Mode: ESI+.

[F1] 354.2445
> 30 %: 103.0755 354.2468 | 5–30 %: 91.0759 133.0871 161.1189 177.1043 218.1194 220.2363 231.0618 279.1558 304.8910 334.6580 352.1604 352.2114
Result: By mass alone: 91.0759 C4H11O2+. It comes off at 3.4 min.

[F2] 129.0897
> 30 %: 83.0850 [C6H11+ (CH2O2 lost)] 111.0803 [C7H11O+ (H2O lost)] 129.0907 [precursor] | 5–30 %: 87.0816 [C5H11O+ (C2H2O lost)] 111.0641
Result: C7H13O2+; most likely C7H12O2 as [M+H]+. No structure assigned. Estimated probability 0.73. It comes off at 2.5 min.
Candidates for C7H12O2 [M+H]+, with the chance of each: 5-propyloxolan-2-one, CCCC1CCC(=O)O1, p=0.14; CC1CCC(=O)OC1C, p=0.08; 5-propyloxolan-3-one, CCCC1CC(=O)CO1, p=0.04; 4-butan-2-yloxetan-2-one, CCC(C)C1CC(=O)O1, p=0.04; 2,2,4-trimethyloxolan-3-one, CC1COC(C)(C)C1=O, p=0.03; not listed, p=0.67

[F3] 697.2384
> 30 %: 697.2477 [precursor] | 5–30 %: 104.1059 159.1028 [C8H15O3+] 181.0502 [C9H9O4+] 220.1740 234.1412 259.0834 [C11H15O7+] 307.0888 [C8H19O12+] 367.1108 393.9742 488.0726 537.1509 694.2706 695.2574
Result: [M+Na]+ of C34H42O14; a weak lead is COc1cc(CC(CO)C(CO)Cc2ccc(OC3OC(COC(=O)c4ccc(O)c(OC)c4)C(O)C(O)C3O)c(OC)c2)ccc1O or something close to it. This ion alone may not settle the call. Estimated probability 0.50. It comes off at 3.5 min.

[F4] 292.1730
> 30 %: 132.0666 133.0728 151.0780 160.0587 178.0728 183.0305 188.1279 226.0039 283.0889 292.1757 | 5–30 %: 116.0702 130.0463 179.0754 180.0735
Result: By mass alone: 116.0702 C5H10NO2+. It comes off at 2.2 min.

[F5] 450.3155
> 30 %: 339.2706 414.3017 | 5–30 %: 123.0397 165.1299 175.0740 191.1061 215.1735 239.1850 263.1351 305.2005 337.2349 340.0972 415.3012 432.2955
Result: Ion formula C26H44NO5+; adduct and structure open. This scan alone may not settle the call. It comes off at 4.9 min.

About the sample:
Sample origin: Homo sapiens
Instrument: maXis
Study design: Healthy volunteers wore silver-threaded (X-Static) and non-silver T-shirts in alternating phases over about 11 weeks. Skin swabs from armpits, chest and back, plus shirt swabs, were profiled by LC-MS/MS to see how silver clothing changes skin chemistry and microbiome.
Time: Week 4
Method: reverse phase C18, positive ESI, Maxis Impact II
Material: skin swab, armpit
Clinical group: healthy
Project: Lululemon clothes study
